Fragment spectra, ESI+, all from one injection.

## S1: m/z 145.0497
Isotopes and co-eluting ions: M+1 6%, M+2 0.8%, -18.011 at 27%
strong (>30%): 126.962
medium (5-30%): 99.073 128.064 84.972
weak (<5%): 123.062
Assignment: Best ion formula, uncertain: C6H9O4+. A better scan would help confirm this. Much of the strong signal is not assigned to this ion. Elutes at 7.6 min. CE 35.

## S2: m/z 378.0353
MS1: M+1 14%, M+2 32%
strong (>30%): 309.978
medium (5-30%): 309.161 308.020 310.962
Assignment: Reads as inorganic or metal-containing ion. (p = 0.80). Elutes at 7.6 min. CE 35.

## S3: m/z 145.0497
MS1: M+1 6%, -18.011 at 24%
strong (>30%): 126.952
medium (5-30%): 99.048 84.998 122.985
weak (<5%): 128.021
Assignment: Best ion formula, uncertain: C6H9O4+. A better scan would help confirm this. Much of the strong signal is not assigned to this ion. Elutes at 7.6 min. CE 35.

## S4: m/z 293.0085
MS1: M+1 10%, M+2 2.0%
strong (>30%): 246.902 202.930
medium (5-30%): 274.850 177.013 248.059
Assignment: Reads as inorganic or metal-containing ion. (p = 0.65). Elutes at 7.7 min. CE 35.

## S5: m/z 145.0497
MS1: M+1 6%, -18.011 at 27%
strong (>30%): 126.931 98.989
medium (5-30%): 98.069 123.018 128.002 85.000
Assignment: Best ion formula, uncertain: C6H9O4+. A better scan would help confirm this. Much of the strong signal is not assigned to this ion. Elutes at 7.7 min. CE 35.

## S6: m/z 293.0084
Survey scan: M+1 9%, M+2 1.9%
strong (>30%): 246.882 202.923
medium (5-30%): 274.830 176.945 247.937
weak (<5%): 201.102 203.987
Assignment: Reads as inorganic or metal-containing ion. (p = 0.80). Elutes at 7.6 min. CE 35.

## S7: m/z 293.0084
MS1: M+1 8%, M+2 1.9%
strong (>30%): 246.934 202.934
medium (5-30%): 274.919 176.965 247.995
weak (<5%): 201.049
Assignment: Reads as inorganic or metal-containing ion. (p = 0.65). Elutes at 7.6 min. CE 35.

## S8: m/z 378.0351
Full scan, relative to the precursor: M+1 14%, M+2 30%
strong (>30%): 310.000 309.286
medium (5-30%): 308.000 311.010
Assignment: Reads as inorganic or metal-containing ion. A better scan would help confirm this. (p = 0.78). Elutes at 7.5 min. CE 35.

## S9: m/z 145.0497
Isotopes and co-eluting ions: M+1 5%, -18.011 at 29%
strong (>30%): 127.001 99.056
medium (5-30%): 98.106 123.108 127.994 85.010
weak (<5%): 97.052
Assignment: The ion is C6H9O4+. Much of the strong signal is not assigned to this ion. Elutes at 7.6 min. CE 35.

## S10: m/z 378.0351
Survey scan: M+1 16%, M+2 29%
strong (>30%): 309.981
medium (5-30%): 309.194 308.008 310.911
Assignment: Reads as inorganic or metal-containing ion. (p = 0.65). Elutes at 7.6 min. CE 35.

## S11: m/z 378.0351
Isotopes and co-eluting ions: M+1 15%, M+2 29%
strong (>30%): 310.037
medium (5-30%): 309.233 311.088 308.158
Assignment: Reads as inorganic or metal-containing ion. A better scan would help confirm this. (p = 0.78). Elutes at 7.7 min. CE 35.

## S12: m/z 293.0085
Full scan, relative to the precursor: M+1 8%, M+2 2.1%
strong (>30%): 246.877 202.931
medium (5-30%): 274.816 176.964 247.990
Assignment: Reads as inorganic or metal-containing ion. A better scan would help confirm this. (p = 0.78). Elutes at 7.6 min. CE 35.

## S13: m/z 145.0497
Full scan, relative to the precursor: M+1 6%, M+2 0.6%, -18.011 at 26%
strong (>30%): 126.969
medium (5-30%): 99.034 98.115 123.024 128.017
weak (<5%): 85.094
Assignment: Best ion formula, uncertain: C6H9O4+. A better scan would help confirm this. Much of the strong signal is not assigned to this ion. Elutes at 7.6 min. CE 35.

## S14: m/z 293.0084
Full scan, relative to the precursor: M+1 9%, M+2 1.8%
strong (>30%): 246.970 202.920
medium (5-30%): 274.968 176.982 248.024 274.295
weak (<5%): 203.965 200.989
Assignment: Reads as inorganic or metal-containing ion. (p = 0.65). Elutes at 7.7 min. CE 35.

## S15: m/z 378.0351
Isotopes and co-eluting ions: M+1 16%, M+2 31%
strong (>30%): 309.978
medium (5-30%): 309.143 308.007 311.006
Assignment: Reads as inorganic or metal-containing ion. A better scan would help confirm this. (p = 0.78). Elutes at 7.6 min. CE 35.

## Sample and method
Listed for the study as a whole: Jatropha curcas, blank sample
Acquired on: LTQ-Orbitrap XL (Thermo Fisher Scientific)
Sample: isolate: KDRI2022_SE15_JC0004; tissue: fruit; organism: Jatropha curcas; dev stage: stage 4
Study: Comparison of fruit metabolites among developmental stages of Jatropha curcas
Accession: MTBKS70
